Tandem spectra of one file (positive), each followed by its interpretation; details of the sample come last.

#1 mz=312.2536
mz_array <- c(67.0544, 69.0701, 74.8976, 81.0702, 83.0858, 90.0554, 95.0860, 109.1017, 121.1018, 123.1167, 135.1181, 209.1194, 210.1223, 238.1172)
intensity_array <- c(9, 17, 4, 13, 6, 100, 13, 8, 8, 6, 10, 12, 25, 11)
label <- c("C5H7+", "C5H9+", NA, "C6H9+", "C6H11+", "C3H8NO2+", "C7H11+", "C8H13+", "C9H13+", "C9H15+", NA, NA, NA, NA)
Identity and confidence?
Likely the lipid FA 15:1 amide of alanine (C18H33NO3, [M+H]+). It comes off at 532 s.

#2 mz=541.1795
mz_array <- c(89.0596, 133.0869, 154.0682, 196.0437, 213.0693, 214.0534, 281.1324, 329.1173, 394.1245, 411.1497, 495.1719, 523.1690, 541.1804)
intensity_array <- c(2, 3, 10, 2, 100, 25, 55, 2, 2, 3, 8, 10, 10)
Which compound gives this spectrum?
Formula candidates: C31H29N2O5S+ 0.62. The first would be C31H28N2O5S as [M+H]+. If C31H29N2O5S+: main product ions: 523.1690 C31H27N2O4S+, 495.1719 C30H27N2O3S+, 214.0534 C9H12NO3S+, 154.0682 C8H12NS+. Losses from the precursor: H2O to 523.1690. It comes off at 525 s.

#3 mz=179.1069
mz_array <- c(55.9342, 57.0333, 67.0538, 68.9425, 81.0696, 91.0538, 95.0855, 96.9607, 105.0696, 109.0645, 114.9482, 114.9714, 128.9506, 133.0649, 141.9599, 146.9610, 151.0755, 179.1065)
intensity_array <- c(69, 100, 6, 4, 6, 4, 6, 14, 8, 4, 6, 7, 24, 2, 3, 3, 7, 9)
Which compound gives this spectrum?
C11H15O2+; most likely C11H14O2 as [M+H]+. No structure assigned. Much of the strong signal is not assigned to this ion. It comes off at 521 s.

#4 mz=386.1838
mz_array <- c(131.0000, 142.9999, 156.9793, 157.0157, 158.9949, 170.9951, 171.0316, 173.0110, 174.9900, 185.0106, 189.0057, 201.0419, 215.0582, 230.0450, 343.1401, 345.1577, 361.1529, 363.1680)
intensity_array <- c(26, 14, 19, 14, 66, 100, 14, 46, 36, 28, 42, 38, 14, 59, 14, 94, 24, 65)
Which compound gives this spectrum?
Not annotated. It comes off at 530 s.

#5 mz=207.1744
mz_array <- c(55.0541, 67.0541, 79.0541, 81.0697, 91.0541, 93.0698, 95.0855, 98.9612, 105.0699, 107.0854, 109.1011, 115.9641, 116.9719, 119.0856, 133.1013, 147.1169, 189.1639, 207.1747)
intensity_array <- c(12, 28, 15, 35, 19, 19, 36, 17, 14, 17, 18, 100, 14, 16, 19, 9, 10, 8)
label <- c("C4H7+", "C5H7+", "C6H7+", "C6H9+", "C7H7+", "C7H9+", "C7H11+", NA, "C8H9+", "C8H11+", "C8H13+ (loss of C6H10O)", NA, NA, "C9H11+ (loss of C5H12O)", "C10H13+ (loss of C4H10O)", "C11H15+ (loss of C3H8O)", "C14H21+ (loss of H2O)", "precursor")
Best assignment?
The ion is C14H23O+. It comes off at 520 s.

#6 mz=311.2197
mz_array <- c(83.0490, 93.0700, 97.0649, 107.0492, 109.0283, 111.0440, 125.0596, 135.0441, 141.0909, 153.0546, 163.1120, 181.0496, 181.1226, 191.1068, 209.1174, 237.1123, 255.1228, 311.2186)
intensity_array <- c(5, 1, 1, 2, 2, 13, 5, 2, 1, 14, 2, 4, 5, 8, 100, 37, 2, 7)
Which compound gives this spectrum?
By mass alone: 153.0546 C8H9O3+, 125.0596 C7H9O2+, 111.0440 C6H7O2+. It comes off at 530 s.

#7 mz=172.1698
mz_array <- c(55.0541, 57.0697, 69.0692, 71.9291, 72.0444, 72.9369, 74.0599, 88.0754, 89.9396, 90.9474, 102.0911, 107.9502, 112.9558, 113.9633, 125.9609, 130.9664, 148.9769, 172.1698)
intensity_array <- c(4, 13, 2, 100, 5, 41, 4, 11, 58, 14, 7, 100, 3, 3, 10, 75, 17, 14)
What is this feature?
Tentative composition C10H22NO+. Much of the strong signal is not assigned to this ion. It comes off at 524 s.

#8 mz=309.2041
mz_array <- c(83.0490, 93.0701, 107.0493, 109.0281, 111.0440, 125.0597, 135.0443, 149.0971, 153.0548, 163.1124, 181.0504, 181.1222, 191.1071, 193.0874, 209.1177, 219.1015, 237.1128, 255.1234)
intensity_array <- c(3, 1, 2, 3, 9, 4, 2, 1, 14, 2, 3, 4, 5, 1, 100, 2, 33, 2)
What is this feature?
By mass alone: 111.0440 C6H7O2+. It comes off at 531 s.

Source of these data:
Organism: Amycolatopsis japonicum
Mass spectrometer: Orbitrap ID-X
Preparation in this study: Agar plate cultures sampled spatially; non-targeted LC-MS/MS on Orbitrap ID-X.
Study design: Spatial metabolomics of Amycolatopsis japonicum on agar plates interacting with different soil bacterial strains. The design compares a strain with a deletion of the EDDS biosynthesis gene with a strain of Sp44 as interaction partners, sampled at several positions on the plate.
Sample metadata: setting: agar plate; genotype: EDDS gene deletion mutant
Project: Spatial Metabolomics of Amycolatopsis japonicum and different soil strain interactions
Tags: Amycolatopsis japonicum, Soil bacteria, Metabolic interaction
